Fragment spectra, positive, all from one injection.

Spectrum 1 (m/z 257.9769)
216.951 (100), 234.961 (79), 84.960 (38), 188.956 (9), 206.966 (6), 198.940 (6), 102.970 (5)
Likely inorganic or metal-containing ion.

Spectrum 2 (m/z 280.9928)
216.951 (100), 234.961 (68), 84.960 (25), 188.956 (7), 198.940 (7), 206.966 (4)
Likely inorganic or metal-containing ion.

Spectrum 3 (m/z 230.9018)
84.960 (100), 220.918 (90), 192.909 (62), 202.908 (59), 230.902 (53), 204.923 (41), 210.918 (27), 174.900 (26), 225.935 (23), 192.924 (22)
Likely inorganic or metal-containing ion.

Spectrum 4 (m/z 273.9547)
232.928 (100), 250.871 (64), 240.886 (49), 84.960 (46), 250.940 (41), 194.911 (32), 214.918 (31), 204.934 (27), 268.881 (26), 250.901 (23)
Likely inorganic or metal-containing ion.

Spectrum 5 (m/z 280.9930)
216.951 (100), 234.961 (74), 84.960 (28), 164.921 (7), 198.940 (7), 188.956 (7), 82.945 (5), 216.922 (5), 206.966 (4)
Likely inorganic or metal-containing ion.

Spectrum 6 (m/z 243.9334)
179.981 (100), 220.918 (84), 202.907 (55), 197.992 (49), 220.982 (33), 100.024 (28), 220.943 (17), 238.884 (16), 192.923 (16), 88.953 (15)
Likely inorganic or metal-containing ion.

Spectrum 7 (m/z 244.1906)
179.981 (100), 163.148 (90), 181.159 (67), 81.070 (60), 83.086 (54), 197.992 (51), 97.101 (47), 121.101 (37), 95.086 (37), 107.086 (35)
Main product ions: 181.159 C12H21O+, 163.148 C12H19+, 83.086 C6H11+, 81.070 C6H9+. Ion formula C13H26NO3+; adduct and structure open.

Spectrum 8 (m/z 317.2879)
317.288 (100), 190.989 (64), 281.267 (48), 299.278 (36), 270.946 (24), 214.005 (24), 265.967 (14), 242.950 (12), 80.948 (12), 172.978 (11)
Ion formula C18H38NO3+; adduct and structure open. What was isolated is the M+1 isotope of that ion.

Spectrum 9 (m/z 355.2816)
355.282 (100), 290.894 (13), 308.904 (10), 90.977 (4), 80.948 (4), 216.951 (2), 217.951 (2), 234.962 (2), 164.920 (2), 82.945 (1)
Ion formula probably C19H40NaO4+. Another ion of the same compound would help confirm this.

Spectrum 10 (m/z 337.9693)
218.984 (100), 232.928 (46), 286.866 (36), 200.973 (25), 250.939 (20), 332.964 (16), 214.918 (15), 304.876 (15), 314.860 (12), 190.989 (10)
Likely inorganic or metal-containing ion.

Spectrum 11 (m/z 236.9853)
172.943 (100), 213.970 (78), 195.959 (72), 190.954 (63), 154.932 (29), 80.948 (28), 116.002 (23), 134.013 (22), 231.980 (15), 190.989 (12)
Likely inorganic or metal-containing ion.

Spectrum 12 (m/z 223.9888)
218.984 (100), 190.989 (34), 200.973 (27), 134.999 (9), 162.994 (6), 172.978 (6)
Likely metal adduct ion.

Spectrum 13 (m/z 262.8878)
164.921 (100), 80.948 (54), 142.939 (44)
Likely inorganic or metal-containing ion.

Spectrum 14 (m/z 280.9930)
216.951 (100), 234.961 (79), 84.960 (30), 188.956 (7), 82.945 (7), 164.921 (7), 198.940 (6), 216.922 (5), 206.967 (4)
Likely inorganic or metal-containing ion.

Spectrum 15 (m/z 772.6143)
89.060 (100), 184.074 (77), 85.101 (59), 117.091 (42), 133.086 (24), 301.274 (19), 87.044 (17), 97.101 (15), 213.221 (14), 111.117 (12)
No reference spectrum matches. Formula: undetermined. Low-mass fragments fit 133.086 C6H13O3+, 117.091 C6H13O2+, 111.117 C8H15+, 97.101 C7H13+, 89.060 C4H9O2+, 87.044 C4H7O2+, 85.101 C6H13+. Commonly read as 133.086 (polyethylene glycol unit), 89.060 (polyethylene glycol unit), though other structures fit.

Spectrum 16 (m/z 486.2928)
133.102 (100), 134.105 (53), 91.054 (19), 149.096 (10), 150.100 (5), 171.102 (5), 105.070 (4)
[M+H]+ of C29H40O6; best candidate, uncertain: CCCc1ccc(C2OC(C(O)CO)C3OC(c4ccc(CCC)cc4)OC(CCC)C3O2)cc1. What was isolated is the M+1 isotope of that ion.

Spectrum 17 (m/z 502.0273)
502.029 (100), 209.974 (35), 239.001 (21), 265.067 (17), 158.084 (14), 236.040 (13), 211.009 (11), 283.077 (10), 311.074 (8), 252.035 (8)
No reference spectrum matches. Formula: undetermined.

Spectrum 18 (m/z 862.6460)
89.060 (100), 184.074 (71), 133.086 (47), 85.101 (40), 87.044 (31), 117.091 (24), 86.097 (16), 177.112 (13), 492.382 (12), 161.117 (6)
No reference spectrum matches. Formula: undetermined. Low-mass fragments fit 161.117 C8H17O3+, 133.086 C6H13O3+, 117.091 C6H13O2+, 89.060 C4H9O2+, 87.044 C4H7O2+, 86.097 C5H12N+, 85.101 C6H13+. Commonly read as 133.086 (polyethylene glycol unit), 89.060 (polyethylene glycol unit), though other structures fit.

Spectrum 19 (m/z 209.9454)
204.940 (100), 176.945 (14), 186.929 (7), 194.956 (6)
Likely inorganic or metal-containing ion.

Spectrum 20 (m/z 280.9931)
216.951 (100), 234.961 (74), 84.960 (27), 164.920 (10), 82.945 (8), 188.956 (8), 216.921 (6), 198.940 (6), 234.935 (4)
Likely inorganic or metal-containing ion.

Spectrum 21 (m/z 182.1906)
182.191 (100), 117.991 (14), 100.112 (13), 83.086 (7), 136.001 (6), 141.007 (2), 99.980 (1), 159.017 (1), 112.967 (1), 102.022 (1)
Fragment formulas: 100.112 C6H14N+, 83.086 C6H11+. Ion formula C12H24N+; adduct and structure open.

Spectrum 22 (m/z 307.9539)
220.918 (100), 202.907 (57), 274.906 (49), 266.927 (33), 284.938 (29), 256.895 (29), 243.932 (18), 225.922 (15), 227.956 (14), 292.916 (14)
Likely inorganic or metal-containing ion.

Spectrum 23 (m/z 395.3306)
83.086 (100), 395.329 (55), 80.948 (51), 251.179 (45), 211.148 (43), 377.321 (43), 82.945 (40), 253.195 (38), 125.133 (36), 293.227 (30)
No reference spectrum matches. Formula: undetermined. Mass differences fit H2O to 377.321. Low-mass fragments fit 125.133 C9H17+, 83.086 C6H11+.

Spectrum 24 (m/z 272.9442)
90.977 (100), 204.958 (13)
Likely inorganic or metal-containing ion.

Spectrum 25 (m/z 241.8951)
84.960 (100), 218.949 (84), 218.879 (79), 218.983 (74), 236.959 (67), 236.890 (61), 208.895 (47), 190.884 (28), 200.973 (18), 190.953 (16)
Likely inorganic or metal-containing ion.

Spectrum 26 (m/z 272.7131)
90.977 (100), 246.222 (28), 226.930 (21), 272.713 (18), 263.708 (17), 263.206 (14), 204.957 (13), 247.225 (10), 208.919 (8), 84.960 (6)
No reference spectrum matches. Formula: undetermined.

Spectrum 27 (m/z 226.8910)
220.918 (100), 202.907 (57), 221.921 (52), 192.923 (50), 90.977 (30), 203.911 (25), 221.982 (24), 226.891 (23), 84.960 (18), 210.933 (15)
Likely inorganic or metal-containing ion.

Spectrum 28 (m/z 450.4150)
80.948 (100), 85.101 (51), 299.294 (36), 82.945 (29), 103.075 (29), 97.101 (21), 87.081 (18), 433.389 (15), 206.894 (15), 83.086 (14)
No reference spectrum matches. Formula: undetermined. Mass differences fit NH3 to 433.389. Low-mass fragments fit 103.075 C5H11O2+, 97.101 C7H13+, 87.081 C5H11O+, 85.101 C6H13+, 83.086 C6H11+.

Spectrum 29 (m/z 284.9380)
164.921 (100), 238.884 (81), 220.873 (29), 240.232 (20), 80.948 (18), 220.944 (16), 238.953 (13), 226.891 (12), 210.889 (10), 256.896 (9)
Likely inorganic or metal-containing ion.

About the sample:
MS platform: Q Exactive
Preparation in this study: Sponge extracts analyzed on a Q Exactive in positive ESI mode, with or without post-column metal infusion.
Material: sponge extract
Method: positive mode, V/Ca/Mg infusion
Dataset: 06102022 QE pos-mode
